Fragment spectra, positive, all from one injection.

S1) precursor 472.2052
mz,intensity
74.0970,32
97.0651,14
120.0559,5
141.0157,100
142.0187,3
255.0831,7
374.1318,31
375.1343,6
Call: Small ions: 97.0651 C6H9O+, 74.0970 C4H12N+. Retention 5.5 min.

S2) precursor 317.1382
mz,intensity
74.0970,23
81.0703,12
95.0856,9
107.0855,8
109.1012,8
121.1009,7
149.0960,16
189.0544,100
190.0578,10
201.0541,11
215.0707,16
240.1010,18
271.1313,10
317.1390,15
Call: Likely formula C18H20O5 ([M+H]+, ion C18H21O5+). Retention 5.6 min.
Peak formulas, by exact mass: 81.0703: C6H9+ | 95.0856: C7H11+ | 107.0855: C8H11+ | 109.1012: C8H13+ | 149.0960: C10H13O+ | 189.0544: C11H9O3+ | 201.0541: C12H9O3+ | 215.0707: C13H11O3+ | 317.1390: C18H21O5+ (precursor)
Candidates for C18H20O5 [M+H]+, with the chance of each: CC(=O)OC(CC=C(C)C)c1coc(-c2cc(O)ccc2O)c1 (0.19) | CC(=O)OC(CC=C(C)C)c1ccc(-c2cc(O)ccc2O)o1 (0.05) | CC1(C(=O)O)CCCC2(C)c3ccc(C(=O)O)cc3C(=O)CC12 (in silico) (0.03) | none of these (0.73)

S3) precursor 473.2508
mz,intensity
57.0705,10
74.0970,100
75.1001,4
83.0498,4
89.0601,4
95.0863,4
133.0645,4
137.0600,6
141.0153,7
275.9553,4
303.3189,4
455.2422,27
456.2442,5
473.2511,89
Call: Precursor loses H2O to 455.2422. Small ions: 137.0600 C8H9O2+, 74.0970 C4H12N+. Retention 5.5 min.

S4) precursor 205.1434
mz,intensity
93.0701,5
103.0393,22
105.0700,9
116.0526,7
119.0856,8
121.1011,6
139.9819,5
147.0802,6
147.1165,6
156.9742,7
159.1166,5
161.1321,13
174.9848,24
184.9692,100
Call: Ion formula probably C10H21O4+. This spectrum alone may not be enough to confirm it. Some main peaks are unassigned, so the spectrum may be mixed. Retention 5.6 min.

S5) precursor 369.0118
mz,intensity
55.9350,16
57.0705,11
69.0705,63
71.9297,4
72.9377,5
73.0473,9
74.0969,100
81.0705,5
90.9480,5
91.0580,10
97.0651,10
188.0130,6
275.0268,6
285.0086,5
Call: Small ions: 97.0651 C6H9O+, 81.0705 C6H9+, 74.0969 C4H12N+, 69.0705 C5H9+. Retention 5.5 min.

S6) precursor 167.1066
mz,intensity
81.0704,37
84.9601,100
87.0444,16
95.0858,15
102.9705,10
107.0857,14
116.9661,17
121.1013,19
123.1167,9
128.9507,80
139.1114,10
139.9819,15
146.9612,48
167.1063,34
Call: Likely formula C10H14O2 ([M+H]+, ion C10H15O2+). Some main peaks are unassigned, so the spectrum may be mixed. Retention 5.5 min.

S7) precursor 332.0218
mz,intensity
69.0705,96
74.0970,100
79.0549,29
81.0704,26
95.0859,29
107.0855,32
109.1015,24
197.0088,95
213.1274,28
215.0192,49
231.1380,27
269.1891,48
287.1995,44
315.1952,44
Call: Small ions: 109.1015 C8H13+, 107.0855 C8H11+, 95.0859 C7H11+, 81.0704 C6H9+, 74.0970 C4H12N+, 69.0705 C5H9+. Retention 5.5 min.

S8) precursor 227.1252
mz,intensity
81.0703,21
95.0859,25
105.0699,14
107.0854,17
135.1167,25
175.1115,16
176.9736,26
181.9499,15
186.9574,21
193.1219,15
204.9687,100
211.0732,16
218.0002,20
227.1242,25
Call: Ion formula probably C10H20NaO4+. This spectrum alone may not be enough to confirm it. Some main peaks are unassigned, so the spectrum may be mixed. Retention 5.5 min.

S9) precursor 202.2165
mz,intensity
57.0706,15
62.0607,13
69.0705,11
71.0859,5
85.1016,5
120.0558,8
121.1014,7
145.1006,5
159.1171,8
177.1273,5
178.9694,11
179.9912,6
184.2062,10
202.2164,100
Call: Ion formula probably C12H28NO+. Retention 5.4 min.

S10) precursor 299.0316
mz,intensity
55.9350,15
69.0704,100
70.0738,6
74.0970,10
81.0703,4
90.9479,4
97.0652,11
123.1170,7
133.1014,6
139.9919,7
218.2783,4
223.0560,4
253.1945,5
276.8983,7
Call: Candidate ion formulas, none certain: C12H12O7P+ 0.27; C14H16ClOS2+ 0.09. Small ions: 97.0652 C6H9O+, 74.0970 C4H12N+, 69.0704 C5H9+. Retention 5.5 min.

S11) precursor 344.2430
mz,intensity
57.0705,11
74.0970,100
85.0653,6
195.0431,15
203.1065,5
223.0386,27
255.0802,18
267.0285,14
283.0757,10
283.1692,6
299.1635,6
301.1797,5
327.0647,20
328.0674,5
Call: Ion formula probably C18H34NO5+. Retention 5.4 min.
Peak formulas, by exact mass: 57.0705: C4H9+ | 85.0653: C5H9O+

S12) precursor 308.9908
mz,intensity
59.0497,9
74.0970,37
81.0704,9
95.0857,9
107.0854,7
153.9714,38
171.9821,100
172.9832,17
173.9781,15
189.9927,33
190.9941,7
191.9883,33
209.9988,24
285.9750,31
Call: Small ions: 107.0854 C8H11+, 95.0857 C7H11+, 81.0704 C6H9+, 74.0970 C4H12N+. Retention 5.3 min.

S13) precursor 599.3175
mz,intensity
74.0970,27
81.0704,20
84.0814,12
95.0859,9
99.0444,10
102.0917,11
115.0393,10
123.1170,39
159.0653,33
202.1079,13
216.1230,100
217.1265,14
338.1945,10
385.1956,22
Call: Candidate ion formulas, none certain: C29H47N2O11+ 0.15. Small ions: 159.0653 C7H11O4+, 123.1170 C9H15+, 115.0393 C5H7O3+, 102.0917 C5H12NO+, 99.0444 C5H7O2+, 95.0859 C7H11+, 84.0814 C5H10N+, 81.0704 C6H9+, 74.0970 C4H12N+. Retention 5.6 min.

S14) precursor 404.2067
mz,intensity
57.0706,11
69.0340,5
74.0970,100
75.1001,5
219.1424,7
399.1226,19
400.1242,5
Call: Ion formula probably C22H30NO6+. Another ion of the same compound would help confirm this. Retention 5.6 min.
Peak formulas, by exact mass: 57.0706: C4H9+ | 69.0340: C4H5O+ | 74.0970: C4H12N+

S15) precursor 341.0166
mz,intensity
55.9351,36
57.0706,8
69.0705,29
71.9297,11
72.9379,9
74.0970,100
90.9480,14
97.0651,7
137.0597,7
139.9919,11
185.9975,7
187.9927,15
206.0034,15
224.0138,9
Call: Small ions: 97.0651 C6H9O+, 74.0970 C4H12N+, 69.0705 C5H9+. Retention 5.4 min.

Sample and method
Source given for the study: environmental samples
Acquired on: Q Exactive HF
Preparation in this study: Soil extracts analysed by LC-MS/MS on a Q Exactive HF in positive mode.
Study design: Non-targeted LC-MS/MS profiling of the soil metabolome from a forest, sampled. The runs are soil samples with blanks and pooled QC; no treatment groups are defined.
Setting: forest
Material: forest soil
Method: positive mode LC-MS/MS, Q Exactive HF
Title: Tuebingen Forest Soil Meta-Metabolome
